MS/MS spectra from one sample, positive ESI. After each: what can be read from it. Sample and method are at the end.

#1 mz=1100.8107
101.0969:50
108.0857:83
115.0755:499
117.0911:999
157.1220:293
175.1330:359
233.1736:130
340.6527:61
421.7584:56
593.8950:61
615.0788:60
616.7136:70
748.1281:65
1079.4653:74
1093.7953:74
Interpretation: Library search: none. Formula: undetermined. Small ions: 157.1220 C9H17O2+, 117.0911 C6H13O2+, 115.0755 C6H11O2+. It comes off at 9.3 min.

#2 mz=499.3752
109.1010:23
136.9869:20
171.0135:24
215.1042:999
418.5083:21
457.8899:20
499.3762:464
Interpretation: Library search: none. Formula: undetermined. It comes off at 8.3 min.

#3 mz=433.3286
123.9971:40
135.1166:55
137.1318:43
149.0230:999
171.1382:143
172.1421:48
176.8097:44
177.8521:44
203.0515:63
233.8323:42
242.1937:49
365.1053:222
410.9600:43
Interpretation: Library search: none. Formula: undetermined. Small ions: 171.1382 C10H19O2+, 135.1166 C10H15+. It comes off at 8.1 min.

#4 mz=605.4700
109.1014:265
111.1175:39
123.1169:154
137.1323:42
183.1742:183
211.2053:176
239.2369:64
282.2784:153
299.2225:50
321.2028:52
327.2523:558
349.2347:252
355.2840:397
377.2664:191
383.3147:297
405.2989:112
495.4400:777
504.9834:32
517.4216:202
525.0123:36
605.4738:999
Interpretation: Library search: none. Formula: undetermined. Small ions: 137.1323 C10H17+, 123.1169 C9H15+, 109.1014 C8H13+. It comes off at 9.2 min.

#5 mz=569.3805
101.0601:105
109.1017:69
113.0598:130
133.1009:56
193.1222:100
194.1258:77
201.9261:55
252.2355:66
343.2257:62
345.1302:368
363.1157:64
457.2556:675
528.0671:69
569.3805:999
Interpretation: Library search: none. Formula: undetermined. Small ions: 133.1009 C10H13+, 113.0598 C6H9O2+, 109.1017 C8H13+, 101.0601 C5H9O2+. It comes off at 8.6 min.

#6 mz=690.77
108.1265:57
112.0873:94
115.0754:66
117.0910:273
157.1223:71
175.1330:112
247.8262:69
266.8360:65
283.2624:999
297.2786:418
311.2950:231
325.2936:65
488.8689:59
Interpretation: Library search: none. Formula: undetermined. Small ions: 157.1223 C9H17O2+, 117.0910 C6H13O2+, 115.0754 C6H11O2+. It comes off at 9.3 min.

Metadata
Listed for the study as a whole: Homo sapiens, Felis catus
MS platform: qExactive
Extract: 70% methanol swab extract
Method: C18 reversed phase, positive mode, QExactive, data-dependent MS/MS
Dataset: Fermentation Festival Samples GNPS
MassIVE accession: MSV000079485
